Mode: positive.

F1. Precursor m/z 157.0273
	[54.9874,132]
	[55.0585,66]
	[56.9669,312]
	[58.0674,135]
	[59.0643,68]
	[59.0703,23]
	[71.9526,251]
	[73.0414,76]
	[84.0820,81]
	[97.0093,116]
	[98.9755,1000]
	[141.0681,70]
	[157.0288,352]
Likely inorganic or metal-containing ion. Confidence 0.80. RT = 0.2 min

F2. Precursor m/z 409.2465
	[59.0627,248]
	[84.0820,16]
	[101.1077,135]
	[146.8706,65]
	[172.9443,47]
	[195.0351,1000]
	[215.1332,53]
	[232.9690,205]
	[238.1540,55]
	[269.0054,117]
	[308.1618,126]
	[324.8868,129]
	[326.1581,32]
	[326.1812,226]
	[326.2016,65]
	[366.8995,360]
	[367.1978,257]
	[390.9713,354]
Mass differences fit C3H6 to 367.1978. Fragments with one fitting formula: 101.1077 C5H13N2+. RT = 0.2 min

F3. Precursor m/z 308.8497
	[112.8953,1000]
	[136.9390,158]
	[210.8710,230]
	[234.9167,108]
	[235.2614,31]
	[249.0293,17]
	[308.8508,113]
Likely inorganic or metal-containing ion. Confidence 0.80. RT = 0.4 min

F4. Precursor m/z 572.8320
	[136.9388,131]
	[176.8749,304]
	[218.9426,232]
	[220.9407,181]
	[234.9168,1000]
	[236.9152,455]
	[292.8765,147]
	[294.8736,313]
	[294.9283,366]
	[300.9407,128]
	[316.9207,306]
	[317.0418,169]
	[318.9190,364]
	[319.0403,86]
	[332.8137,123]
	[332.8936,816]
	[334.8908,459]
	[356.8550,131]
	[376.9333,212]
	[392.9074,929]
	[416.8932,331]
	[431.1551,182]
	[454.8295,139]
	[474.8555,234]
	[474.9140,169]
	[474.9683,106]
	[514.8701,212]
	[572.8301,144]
Likely inorganic or metal-containing ion. Confidence 0.80. RT = 0.5 min

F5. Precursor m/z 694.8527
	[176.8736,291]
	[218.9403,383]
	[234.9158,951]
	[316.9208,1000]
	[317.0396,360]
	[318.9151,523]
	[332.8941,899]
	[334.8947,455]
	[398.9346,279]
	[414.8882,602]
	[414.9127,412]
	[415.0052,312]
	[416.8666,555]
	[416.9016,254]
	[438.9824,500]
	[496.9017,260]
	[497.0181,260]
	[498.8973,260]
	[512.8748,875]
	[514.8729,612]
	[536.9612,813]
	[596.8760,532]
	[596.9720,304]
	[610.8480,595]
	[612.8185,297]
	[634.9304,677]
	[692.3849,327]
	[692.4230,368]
Likely inorganic or metal-containing ion. Confidence 0.65. RT = 0.5 min

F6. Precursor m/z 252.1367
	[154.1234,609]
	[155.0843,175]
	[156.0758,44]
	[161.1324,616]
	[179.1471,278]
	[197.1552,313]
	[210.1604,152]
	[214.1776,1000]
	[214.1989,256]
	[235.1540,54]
Fragments with one fitting formula: 161.1324 C12H17+, 154.1234 C9H16NO+. RT = 0.5 min

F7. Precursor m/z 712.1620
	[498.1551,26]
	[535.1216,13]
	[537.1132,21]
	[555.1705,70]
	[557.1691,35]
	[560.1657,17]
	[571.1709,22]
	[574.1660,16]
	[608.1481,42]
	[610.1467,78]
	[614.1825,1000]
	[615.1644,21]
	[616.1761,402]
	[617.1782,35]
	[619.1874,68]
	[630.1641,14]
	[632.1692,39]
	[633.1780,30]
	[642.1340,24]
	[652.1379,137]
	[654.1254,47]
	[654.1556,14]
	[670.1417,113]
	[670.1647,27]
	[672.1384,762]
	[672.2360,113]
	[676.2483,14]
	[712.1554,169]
Mass differences fit C2H4O2 to 652.1379, H3PO4 to 614.1825. RT = 0.7 min

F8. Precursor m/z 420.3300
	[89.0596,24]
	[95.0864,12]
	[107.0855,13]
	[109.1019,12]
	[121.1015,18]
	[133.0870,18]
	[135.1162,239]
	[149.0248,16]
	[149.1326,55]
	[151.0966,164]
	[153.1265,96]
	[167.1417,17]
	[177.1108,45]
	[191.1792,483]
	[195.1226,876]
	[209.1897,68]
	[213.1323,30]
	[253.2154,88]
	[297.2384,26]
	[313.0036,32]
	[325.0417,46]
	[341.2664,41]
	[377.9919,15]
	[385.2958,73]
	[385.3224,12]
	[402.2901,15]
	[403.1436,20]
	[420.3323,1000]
Likely formula C22H42O6 ([M+NH4]+, ion C22H46NO6+). Confidence 0.81. RT = 0.8 min.
Peaks: 420.3323 C22H46NO6+ precursor; 385.2958 C22H41O5+ (H2O + NH3 lost); 209.1897 C14H25O+; 195.1226 C8H19O5+; 191.1792 C14H23+; 151.0966 C6H15O4+; 149.1326 C11H17+; 135.1162 C10H15+

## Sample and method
Species: Rattus norvegicus
Preparation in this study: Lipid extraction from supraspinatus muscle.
Time: 30 days after surgery
Setting: left shoulder
Material: supraspinatus muscle
Health: rotator cuff tear
Study: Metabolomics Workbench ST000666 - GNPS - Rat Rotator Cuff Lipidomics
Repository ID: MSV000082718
